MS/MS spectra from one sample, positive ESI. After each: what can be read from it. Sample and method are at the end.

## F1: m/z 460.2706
[mz[91.058]=3 / mz[107.084]=18 / mz[111.044]=4 / mz[117.069]=3 / mz[119.085]=100 = C9H11+ / mz[120.090]=10 / mz[129.056]=7 / mz[133.064]=4 = C9H9O+ / mz[135.079]=63 / mz[136.083]=7 / mz[281.141]=6 / mz[415.213]=5 = C24H31O6+]
Result: Ion formula probably C26H38NO6+. This scan alone may not settle the call. Retention time: 377 s.

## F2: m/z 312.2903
[mz[81.070]=15 = C6H9+ / mz[93.070]=13 = C7H9+ / mz[95.085]=18 = C7H11+ / mz[97.101]=9 = C7H13+ / mz[105.038]=7 / mz[105.070]=14 = C8H9+ / mz[109.102]=18 = C8H13+ / mz[119.086]=9 = C9H11+ / mz[121.101]=9 = C9H13+ / mz[131.046]=7 / mz[133.102]=15 = C10H13+ / mz[141.070]=18 / mz[147.116]=11 = C11H15+ / mz[169.066]=31 / mz[197.060]=9 / mz[199.075]=9 / mz[227.070]=14 / mz[259.240]=8 = C19H31+ / mz[264.267]=47 = C18H34N+ / mz[276.269]=19 = C19H34N+ / mz[294.279]=100 = C19H36NO+ / mz[295.286]=22]
Result: Probably SPB 19:2;O2, C19H37NO2, as [M+H]+. Retention time: 394 s.

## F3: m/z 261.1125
[mz[103.053]=11 = C8H7+ / mz[131.021]=5 / mz[131.049]=100 = C9H7O+ / mz[132.051]=6 / mz[159.044]=10 = C10H7O2+ / mz[173.064]=4 / mz[189.054]=88 = C11H9O3+ / mz[190.057]=7 / mz[203.064]=4]
Result: Tentatively Isomeranzin, COc1ccc2ccc(=O)oc2c1CC(=O)C(C)C or a related isomer (C15H16O4, [M+H]+). Likely class: Coumarins and derivatives. Retention time: 276 s.
Chance of each structure: Meranzin, COc1ccc2ccc(=O)oc2c1CC(O)C(C)(C)O as [M+H-H2O]+: 0.13 | Isomeranzin, COc1ccc2ccc(=O)oc2c1CC(=O)C(C)C as [M+H]+: 0.09 | Meranzin, COc1ccc2ccc(=O)oc2c1CC1OC1(C)C as [M+H]+: 0.08 | something else: 0.70

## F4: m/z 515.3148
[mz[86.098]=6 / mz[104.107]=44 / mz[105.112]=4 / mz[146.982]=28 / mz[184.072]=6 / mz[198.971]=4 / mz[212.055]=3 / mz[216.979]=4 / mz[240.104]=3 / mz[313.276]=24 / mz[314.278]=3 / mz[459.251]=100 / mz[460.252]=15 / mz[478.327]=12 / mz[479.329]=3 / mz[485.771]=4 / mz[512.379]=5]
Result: Ion formula probably C32H44NaO4+. This ion alone may not settle the call. Retention time: 423 s.

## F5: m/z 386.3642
[mz[60.046]=6 / mz[83.085]=5 = C6H11+ / mz[97.100]=5 = C7H13+ / mz[109.103]=7 / mz[130.122]=17 = C7H16NO+ / mz[149.133]=5 = C11H17+ / mz[252.268]=14 = C17H34N+ / mz[254.285]=12 = C17H36N+ / mz[255.285]=5 / mz[264.269]=23 / mz[265.257]=6 / mz[270.279]=22 = C17H36NO+ / mz[271.281]=5 / mz[282.280]=100 = C18H36NO+ / mz[283.285]=25 / mz[300.252]=6 = C17H34NO3+ / mz[300.290]=74 = C18H38NO2+ / mz[301.296]=21 / mz[302.294]=5 / mz[368.348]=6 / mz[386.362]=21 = C23H48NO3+ (precursor)]
Result: Ion C23H48NO3+, likely [M+H]+ of C23H47NO3; structure open. Retention time: 460 s.

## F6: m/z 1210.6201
[mz[84.081]=7 = C5H10N+ / mz[85.029]=2 / mz[129.053]=7 = C6H9O3+ / mz[144.102]=4 = C7H14NO2+ / mz[145.050]=2 / mz[147.065]=6 = C6H11O4+ / mz[149.132]=3 / mz[271.241]=5 = C20H31+ / mz[306.153]=4 / mz[450.198]=14 = C19H32NO11+ / mz[451.102]=4 = C24H19O9+ / mz[451.203]=4 / mz[466.195]=9 / mz[467.196]=4 / mz[468.208]=91 = C19H34NO12+ / mz[469.210]=19 / mz[470.216]=4 / mz[614.262]=3 / mz[756.451]=2 / mz[781.401]=4 / mz[783.421]=3 / mz[1210.624]=100 = C57H96NO26+ (precursor)]
Result: Ion formula probably C57H96NO26+. Retention time: 289 s.

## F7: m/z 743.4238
[mz[85.029]=24 = C4H5O2+ / mz[109.102]=18 / mz[121.100]=17 = C9H13+ / mz[129.055]=63 = C6H9O3+ / mz[147.065]=59 = C6H11O4+ / mz[147.116]=18 / mz[149.132]=31 = C11H17+ / mz[153.054]=17 = C8H9O3+ / mz[159.114]=17 / mz[161.135]=22 / mz[163.148]=25 = C12H19+ / mz[173.133]=17 = C13H17+ / mz[175.149]=19 = C13H19+ / mz[201.163]=17 = C15H21+ / mz[215.180]=17 = C16H23+ / mz[239.089]=22 / mz[269.226]=29 = C20H29+ / mz[271.243]=100 = C20H31+ / mz[272.244]=21 / mz[293.126]=17 / mz[399.292]=29 / mz[417.302]=42 = C26H41O4+]
Result: Ion C38H63O14+, likely [M+H]+ of C38H62O14; structure open. Likely class: Prenol lipids. Retention time: 340 s.

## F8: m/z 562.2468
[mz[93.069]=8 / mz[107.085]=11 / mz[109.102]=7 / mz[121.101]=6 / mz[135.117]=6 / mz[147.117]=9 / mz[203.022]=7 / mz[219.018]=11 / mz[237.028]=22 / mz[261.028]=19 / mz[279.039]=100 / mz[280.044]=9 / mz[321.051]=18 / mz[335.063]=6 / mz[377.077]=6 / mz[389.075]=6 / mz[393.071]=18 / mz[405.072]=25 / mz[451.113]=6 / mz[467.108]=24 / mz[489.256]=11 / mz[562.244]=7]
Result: Low-mass fragments fit 147.117 C11H15+, 135.117 C10H15+, 121.101 C9H13+, 109.102 C8H13+. No formula scored well. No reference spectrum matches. Retention time: 298 s.

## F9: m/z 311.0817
[mz[92.049]=19 = C6H6N+ (piece *c1ccc(N)cc1) / mz[108.044]=36 = C6H6NO+ / mz[109.047]=2 / mz[110.060]=3 / mz[125.059]=3 / mz[127.050]=5 = C5H7N2O2+ / mz[141.053]=4 / mz[154.061]=11 = C6H8N3O2+ (piece *Nc1cc(OC)nc(OC)n1) / mz[155.068]=7 / mz[156.012]=36 = C6H6NO2S+ (piece *S(=O)(=O)c1ccc(N)cc1) / mz[156.077]=100 = C6H10N3O2+ (piece *Nc1cc(OC)nc(OC)n1) / mz[157.015]=2 / mz[157.079]=6 / mz[173.058]=8 / mz[218.023]=6 = C6H8N3O4S+ (piece *S(=O)(=O)Nc1cc(OC)nc(OC)n1) / mz[230.080]=5 / mz[245.103]=10 = C12H13N4O2+ / mz[311.082]=16 = C12H15N4O4S+ (precursor)]
Result: Likely Sulfadimethoxine, COc1cc(NS(=O)(=O)c2ccc(N)cc2)nc(OC)n1 (C12H14N4O4S, [M+H]+). Likely class: Benzene and substituted derivatives. Retention time: 262 s.
Chance of each structure for C12H14N4O4S [M+H]+: Sulfadimethoxine, COc1cc(NS(=O)(=O)c2ccc(N)cc2)nc(OC)n1: 0.79 | sulphamoprine, COc1cc(OC)nc(NS(=O)(=O)c2ccc(N)cc2)n1: 0.09 | Sulfadoxine, COc1ncnc(NS(=O)(=O)c2ccc(N)cc2)c1OC: 0.05 | something else: 0.07

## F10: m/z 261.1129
[mz[103.053]=12 = C8H7+ / mz[131.049]=98 = C9H7O+ / mz[159.041]=12 / mz[161.061]=5 / mz[189.056]=100 = C11H9O3+ / mz[190.054]=7]
Result: Tentatively Isomeranzin, COc1ccc2ccc(=O)oc2c1CC(=O)C(C)C or a related isomer (C15H16O4, [M+H]+). Likely class: Coumarins and derivatives. Retention time: 413 s.
Chance of each structure: Meranzin, COc1ccc2ccc(=O)oc2c1CC(O)C(C)(C)O as [M+H-H2O]+: 0.13 | Isomeranzin, COc1ccc2ccc(=O)oc2c1CC(=O)C(C)C as [M+H]+: 0.09 | Meranzin, COc1ccc2ccc(=O)oc2c1CC1OC1(C)C as [M+H]+: 0.08 | something else: 0.70

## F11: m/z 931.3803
[mz[121.100]=2 = C9H13+ / mz[189.164]=4 = C14H21+ / mz[205.194]=2 / mz[279.036]=3 = C9H11O10+ / mz[283.208]=5 / mz[321.048]=3 / mz[389.040]=3 / mz[405.104]=9 = C16H21O12+ / mz[407.117]=9 / mz[448.096]=3 / mz[449.090]=15 / mz[450.093]=3 / mz[451.107]=40 / mz[452.113]=6 / mz[453.113]=2 / mz[467.073]=9 / mz[521.272]=6 / mz[769.325]=8 = C35H54NaO17+ / mz[770.333]=3 / mz[887.385]=8 = C40H64NaO20+ / mz[888.401]=4 / mz[931.380]=100 = C41H64NaO22+ (precursor)]
Result: Ion formula probably C41H64NaO22+. Retention time: 281 s.

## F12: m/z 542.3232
[mz[81.069]=3 / mz[86.095]=9 / mz[104.106]=5 = C5H14NO+ / mz[109.102]=3 / mz[133.102]=3 / mz[146.982]=100 = C2H5NaO4P+ / mz[147.988]=3 / mz[164.992]=4 / mz[184.074]=14 / mz[240.100]=10 / mz[263.239]=3 / mz[337.274]=80 = C21H37O3+ / mz[338.277]=26 / mz[339.282]=4 / mz[359.260]=5 = C23H35O3+ / mz[364.026]=3 / mz[473.199]=4 / mz[483.250]=75 = C23H41NaO7P+ / mz[484.253]=18 / mz[485.249]=3 / mz[499.204]=3 / mz[542.323]=26 = C26H50NNaO7P+ (precursor)]
Result: Ion C26H50NNaO7P+, likely [M+Na]+ of C26H50NO7P; structure open. Likely class: Glycerophospholipids. Retention time: 403 s.

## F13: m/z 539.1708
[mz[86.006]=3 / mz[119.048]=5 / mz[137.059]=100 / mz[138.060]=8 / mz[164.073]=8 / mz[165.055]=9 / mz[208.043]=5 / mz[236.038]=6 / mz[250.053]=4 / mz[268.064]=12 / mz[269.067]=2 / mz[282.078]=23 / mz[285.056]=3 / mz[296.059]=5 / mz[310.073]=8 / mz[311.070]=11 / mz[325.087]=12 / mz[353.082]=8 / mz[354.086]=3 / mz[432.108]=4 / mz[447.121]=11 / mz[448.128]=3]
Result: Tentative formulas, best first: C24H31N2O10S+ (score 0.14, explains 95%). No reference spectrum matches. Retention time: 284 s.

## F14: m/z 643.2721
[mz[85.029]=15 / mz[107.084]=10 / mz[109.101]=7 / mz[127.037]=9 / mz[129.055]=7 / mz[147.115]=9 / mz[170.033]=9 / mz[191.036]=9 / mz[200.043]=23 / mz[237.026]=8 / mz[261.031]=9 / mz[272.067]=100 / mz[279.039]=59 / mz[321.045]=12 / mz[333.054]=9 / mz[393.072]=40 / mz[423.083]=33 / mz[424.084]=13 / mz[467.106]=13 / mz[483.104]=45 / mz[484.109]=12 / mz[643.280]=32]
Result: Low-mass fragments fit 129.055 C6H9O3+, 109.101 C8H13+, 85.029 C4H5O2+. No formula scored well. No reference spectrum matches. Retention time: 284 s.

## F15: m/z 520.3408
[mz[86.097]=10 = C5H12N+ / mz[104.106]=19 = C5H14NO+ / mz[124.999]=7 = C2H6O4P+ / mz[146.982]=19 / mz[184.073]=100 = C5H15NO4P+ / mz[185.075]=4 / mz[313.273]=24 = C19H37O3+ / mz[337.276]=5 / mz[338.286]=4 = C24H36N+ / mz[339.289]=4 / mz[459.245]=16 / mz[502.336]=5 / mz[520.341]=28 = C26H51NO7P+ (precursor)]
Result: A weak lead: LPC 18:2, C26H50NO7P, [M+H]+. Retention time: 416 s.

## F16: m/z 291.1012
[mz[73.011]=8 = C3H5S+ / mz[84.044]=22 = C4H6NO+ / mz[99.023]=6 / mz[116.051]=7 / mz[130.049]=17 = C5H8NO3+ / mz[131.051]=4 / mz[145.031]=100 = C6H9O2S+ / mz[146.034]=6 / mz[147.030]=4 / mz[156.101]=5 = C8H14NO2+ / mz[162.058]=7 = C6H12NO2S+]
Result: [M+H]+ of C11H18N2O5S; best candidate, uncertain: CC=CSCC(NC(=O)CCC(N)C(=O)O)C(=O)O. Likely class: Carboxylic acids and derivatives. Retention time: 58 s.
Chance of each structure for C11H18N2O5S [M+H]+: CC=CSCC(NC(=O)CCC(N)C(=O)O)C(=O)O: 0.64 | something else: 0.36

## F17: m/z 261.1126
[mz[103.054]=10 = C8H7+ / mz[131.049]=100 = C9H7O+ / mz[132.051]=4 / mz[145.063]=6 / mz[159.045]=9 = C10H7O2+ / mz[161.059]=7 = C10H9O2+ / mz[173.060]=6 = C11H9O2+ / mz[175.037]=4 / mz[189.054]=90 = C11H9O3+ / mz[190.059]=8]
Result: Tentatively Isomeranzin, COc1ccc2ccc(=O)oc2c1CC(=O)C(C)C or a related isomer (C15H16O4, [M+H]+). Likely class: Coumarins and derivatives. Retention time: 148 s.
Chance of each structure: Meranzin, COc1ccc2ccc(=O)oc2c1CC(O)C(C)(C)O as [M+H-H2O]+: 0.13 | Isomeranzin, COc1ccc2ccc(=O)oc2c1CC(=O)C(C)C as [M+H]+: 0.09 | Meranzin, COc1ccc2ccc(=O)oc2c1CC1OC1(C)C as [M+H]+: 0.08 | something else: 0.70

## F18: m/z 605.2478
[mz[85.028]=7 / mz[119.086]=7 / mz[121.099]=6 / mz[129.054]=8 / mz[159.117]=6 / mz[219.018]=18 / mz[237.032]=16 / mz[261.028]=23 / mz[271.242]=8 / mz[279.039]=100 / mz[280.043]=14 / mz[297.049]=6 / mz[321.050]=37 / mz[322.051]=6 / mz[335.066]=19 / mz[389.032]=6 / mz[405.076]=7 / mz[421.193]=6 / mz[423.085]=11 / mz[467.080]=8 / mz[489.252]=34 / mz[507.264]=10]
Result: Low-mass fragments fit 159.117 C12H15+, 119.086 C9H11+. No formula scored well. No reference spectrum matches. Retention time: 300 s.

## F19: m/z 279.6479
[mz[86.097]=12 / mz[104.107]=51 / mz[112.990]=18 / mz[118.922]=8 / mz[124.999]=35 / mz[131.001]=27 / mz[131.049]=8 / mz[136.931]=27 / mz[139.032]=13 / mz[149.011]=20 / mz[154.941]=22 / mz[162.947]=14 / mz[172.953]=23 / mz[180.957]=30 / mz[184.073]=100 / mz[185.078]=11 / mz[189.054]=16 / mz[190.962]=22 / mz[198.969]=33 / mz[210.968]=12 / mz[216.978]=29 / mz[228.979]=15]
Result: No formula scored well. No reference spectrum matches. Retention time: 410 s.

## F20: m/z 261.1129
[mz[131.049]=100 = C9H7O+ / mz[132.050]=10 / mz[159.046]=8 / mz[161.061]=8 = C10H9O2+ / mz[177.055]=4 = C10H9O3+ / mz[189.055]=90 = C11H9O3+ / mz[190.058]=6 / mz[201.055]=6 = C12H9O3+]
Result: Tentatively Isomeranzin, COc1ccc2ccc(=O)oc2c1CC(=O)C(C)C or a related isomer (C15H16O4, [M+H]+). Likely class: Coumarins and derivatives. Retention time: 404 s.
Chance of each structure: Meranzin, COc1ccc2ccc(=O)oc2c1CC(O)C(C)(C)O as [M+H-H2O]+: 0.13 | Isomeranzin, COc1ccc2ccc(=O)oc2c1CC(=O)C(C)C as [M+H]+: 0.09 | Meranzin, COc1ccc2ccc(=O)oc2c1CC1OC1(C)C as [M+H]+: 0.08 | something else: 0.70

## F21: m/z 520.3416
[mz[86.095]=4 / mz[104.107]=18 = C5H14NO+ / mz[124.998]=5 / mz[146.982]=42 / mz[184.074]=100 = C5H15NO4P+ / mz[185.078]=5 / mz[195.003]=3 / mz[257.249]=2 / mz[258.111]=4 / mz[313.276]=47 = C19H37O3+ / mz[314.280]=11 / mz[337.277]=5 / mz[339.287]=4 = C21H39O3+ / mz[459.248]=26 / mz[460.253]=6 / mz[473.193]=3 / mz[502.328]=4 = C26H49NO6P+ / mz[518.322]=10 / mz[520.341]=17 = C26H51NO7P+ (precursor)]
Result: A weak lead: LPC 18:2, C26H50NO7P, [M+H]+. Retention time: 415 s.

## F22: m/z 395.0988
[mz[91.054]=6 = C7H7+ / mz[109.030]=2 / mz[119.047]=15 / mz[127.039]=3 / mz[137.059]=13 = C8H9O2+ / mz[138.062]=3 / mz[147.044]=100 = C9H7O2+ / mz[148.048]=12]
Result: Ion formula probably C18H19O10+. Retention time: 287 s.

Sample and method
Source given for the study: food metagenome
Mass spectrometer: maXis
Method: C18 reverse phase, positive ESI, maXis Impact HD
Material: food
Extract: ethanol-water
Title: GFOP - Food - Plate1-26;28
Tags: Food, Global FoodOmics, GFOP, Beverage
